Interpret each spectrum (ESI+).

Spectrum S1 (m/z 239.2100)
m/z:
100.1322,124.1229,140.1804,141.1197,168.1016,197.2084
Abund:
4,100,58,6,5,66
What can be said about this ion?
The ion is C14H27N2O+. A better scan would help confirm this. Some main peaks are unassigned, so the spectrum may be mixed. Retention 4473 s.

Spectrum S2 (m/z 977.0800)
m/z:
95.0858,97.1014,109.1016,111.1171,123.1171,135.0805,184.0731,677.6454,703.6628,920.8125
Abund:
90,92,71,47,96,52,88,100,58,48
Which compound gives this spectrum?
Small ions: 123.1171 C9H15+, 111.1171 C8H15+, 109.1016 C8H13+, 97.1014 C7H13+, 95.0858 C7H11+. Formula: undetermined. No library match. Retention 4451 s.

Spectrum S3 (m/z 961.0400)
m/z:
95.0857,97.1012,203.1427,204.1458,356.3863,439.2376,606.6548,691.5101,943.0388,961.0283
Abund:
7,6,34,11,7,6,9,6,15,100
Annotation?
Small ions: 97.1012 C7H13+, 95.0857 C7H11+. Formula: undetermined. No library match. Retention 4450 s.

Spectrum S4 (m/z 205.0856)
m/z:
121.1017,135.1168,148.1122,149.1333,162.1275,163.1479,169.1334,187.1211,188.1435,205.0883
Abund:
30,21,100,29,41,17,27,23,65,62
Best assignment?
Ion formula probably C12H13O3+. A better scan would help confirm this. Retention 4472 s.

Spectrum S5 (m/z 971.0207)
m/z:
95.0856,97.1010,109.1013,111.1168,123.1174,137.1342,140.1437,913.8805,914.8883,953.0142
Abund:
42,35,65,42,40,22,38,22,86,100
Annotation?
Neutral losses: H2O to 953.0142. Small ions: 140.1437 C9H18N+, 123.1174 C9H15+, 111.1168 C8H15+, 109.1013 C8H13+, 97.1010 C7H13+, 95.0856 C7H11+. Formula: undetermined. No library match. Retention 4437 s.

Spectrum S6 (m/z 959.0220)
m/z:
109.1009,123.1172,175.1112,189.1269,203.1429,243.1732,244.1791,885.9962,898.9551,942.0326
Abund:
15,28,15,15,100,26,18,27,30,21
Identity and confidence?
Small ions: 123.1172 C9H15+, 109.1009 C8H13+. Formula: undetermined. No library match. Retention 4459 s.

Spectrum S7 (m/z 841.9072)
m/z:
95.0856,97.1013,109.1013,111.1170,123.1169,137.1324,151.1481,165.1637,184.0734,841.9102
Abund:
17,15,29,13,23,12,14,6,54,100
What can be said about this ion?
Small ions: 165.1637 C12H21+, 151.1481 C11H19+, 137.1324 C10H17+, 123.1169 C9H15+, 111.1170 C8H15+, 109.1013 C8H13+, 97.1013 C7H13+, 95.0856 C7H11+. Formula: undetermined. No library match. Retention 4467 s.

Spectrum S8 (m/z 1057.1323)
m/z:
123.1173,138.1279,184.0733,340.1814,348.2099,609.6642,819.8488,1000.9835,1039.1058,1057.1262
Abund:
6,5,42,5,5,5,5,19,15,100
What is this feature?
Small ions: 138.1279 C9H16N+, 123.1173 C9H15+. Formula: undetermined. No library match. Retention 4473 s.

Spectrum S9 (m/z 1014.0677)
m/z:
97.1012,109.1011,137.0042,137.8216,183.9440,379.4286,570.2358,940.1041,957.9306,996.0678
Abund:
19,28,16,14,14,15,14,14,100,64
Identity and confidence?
Small ions: 109.1011 C8H13+, 97.1012 C7H13+. Formula: undetermined. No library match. Retention 4467 s.

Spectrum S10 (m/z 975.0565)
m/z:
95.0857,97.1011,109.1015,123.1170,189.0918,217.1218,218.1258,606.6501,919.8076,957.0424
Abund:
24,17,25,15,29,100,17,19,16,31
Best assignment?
Small ions: 123.1170 C9H15+, 109.1015 C8H13+, 97.1011 C7H13+, 95.0857 C7H11+. Formula: undetermined. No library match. Retention 4449 s.

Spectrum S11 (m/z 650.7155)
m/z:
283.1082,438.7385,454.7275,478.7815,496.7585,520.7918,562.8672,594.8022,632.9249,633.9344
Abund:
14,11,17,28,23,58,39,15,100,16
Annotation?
The ion is C44H92NO+. A better scan would help confirm this. Retention 4470 s.

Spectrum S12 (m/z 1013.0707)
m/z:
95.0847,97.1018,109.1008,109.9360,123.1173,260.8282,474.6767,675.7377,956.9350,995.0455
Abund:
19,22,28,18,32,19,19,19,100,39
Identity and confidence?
Small ions: 123.1173 C9H15+, 109.1008 C8H13+, 97.1018 C7H13+. Formula: undetermined. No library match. Retention 4473 s.

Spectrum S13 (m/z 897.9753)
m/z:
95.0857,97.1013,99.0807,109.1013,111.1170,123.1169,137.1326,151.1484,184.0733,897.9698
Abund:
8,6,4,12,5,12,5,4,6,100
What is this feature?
Small ions: 151.1484 C11H19+, 137.1326 C10H17+, 123.1169 C9H15+, 111.1170 C8H15+, 109.1013 C8H13+, 97.1013 C7H13+, 95.0857 C7H11+. Formula: undetermined. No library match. Retention 4451 s.

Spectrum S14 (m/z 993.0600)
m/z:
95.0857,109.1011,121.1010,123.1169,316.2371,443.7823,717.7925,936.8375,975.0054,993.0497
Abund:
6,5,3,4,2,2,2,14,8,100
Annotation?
Small ions: 123.1169 C9H15+, 121.1010 C9H13+, 109.1011 C8H13+, 95.0857 C7H11+. Formula: undetermined. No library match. Retention 4444 s.

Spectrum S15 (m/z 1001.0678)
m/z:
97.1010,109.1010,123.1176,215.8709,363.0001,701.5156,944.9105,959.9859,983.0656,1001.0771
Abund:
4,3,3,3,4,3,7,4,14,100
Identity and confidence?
Small ions: 123.1176 C9H15+, 109.1010 C8H13+, 97.1010 C7H13+. Formula: undetermined. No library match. Retention 4443 s.

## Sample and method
Organism: Homo sapiens
MS platform: LTQ Orbitrap Velos
Material: primary human airway epithelial cells
Method: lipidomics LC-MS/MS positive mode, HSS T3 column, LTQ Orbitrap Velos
Treatment: mock infection
Time: 24 h
Study: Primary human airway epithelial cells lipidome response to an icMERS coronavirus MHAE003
